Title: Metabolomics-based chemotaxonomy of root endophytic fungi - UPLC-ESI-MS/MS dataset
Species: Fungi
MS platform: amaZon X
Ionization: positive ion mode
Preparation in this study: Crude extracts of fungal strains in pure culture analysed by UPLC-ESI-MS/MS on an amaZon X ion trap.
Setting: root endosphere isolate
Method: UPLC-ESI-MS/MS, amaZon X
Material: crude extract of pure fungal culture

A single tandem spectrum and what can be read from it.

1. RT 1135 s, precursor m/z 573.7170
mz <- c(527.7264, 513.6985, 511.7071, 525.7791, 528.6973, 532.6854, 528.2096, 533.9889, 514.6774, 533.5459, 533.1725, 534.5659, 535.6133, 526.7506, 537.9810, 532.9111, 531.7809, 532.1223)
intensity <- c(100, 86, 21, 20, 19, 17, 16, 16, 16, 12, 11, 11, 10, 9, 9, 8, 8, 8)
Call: Likely inorganic or metal-containing ion. (p = 0.65)
